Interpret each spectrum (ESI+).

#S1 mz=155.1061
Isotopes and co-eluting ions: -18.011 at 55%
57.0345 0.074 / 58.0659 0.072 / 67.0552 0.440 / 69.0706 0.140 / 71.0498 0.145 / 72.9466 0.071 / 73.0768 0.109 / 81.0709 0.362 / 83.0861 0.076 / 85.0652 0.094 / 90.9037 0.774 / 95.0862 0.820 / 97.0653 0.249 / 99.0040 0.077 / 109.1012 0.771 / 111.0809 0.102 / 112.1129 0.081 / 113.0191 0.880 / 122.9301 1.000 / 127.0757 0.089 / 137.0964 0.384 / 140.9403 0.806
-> Likely formula C9H14O2 ([M+H]+, ion C9H15O2+). tR 12.1 min. Energy setting: 30.

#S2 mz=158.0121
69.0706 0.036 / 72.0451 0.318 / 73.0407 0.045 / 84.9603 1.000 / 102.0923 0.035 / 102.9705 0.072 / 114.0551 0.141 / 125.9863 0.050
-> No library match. No confident formula. tR 12.1 min. Energy setting: 30.

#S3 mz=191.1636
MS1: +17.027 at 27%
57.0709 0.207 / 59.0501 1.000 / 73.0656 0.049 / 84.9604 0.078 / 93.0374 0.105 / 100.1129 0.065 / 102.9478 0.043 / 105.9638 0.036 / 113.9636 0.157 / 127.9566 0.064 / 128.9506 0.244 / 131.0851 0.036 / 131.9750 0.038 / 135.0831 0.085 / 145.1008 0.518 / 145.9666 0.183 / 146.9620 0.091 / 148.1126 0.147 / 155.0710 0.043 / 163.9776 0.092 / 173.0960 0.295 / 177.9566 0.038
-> Likely formula C10H22O3 ([M+H]+, ion C10H23O3+). tR 12.1 min. Energy setting: 30.

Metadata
Organism: Homo sapiens
MS platform: Agilent 6545 QTOF
Preparation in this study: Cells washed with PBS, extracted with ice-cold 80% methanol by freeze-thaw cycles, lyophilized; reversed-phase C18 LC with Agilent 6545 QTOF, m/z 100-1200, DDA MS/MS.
Sample metadata: genotype: control (empty vector); material: breast cancer cells; extract: 80% methanol; strain: MDA-MB-231; chromatography: Reversed phase; Agilent InfityLab Poroshell 120 SB-C18 (100 x 2.1mm, 2.7um)
Title: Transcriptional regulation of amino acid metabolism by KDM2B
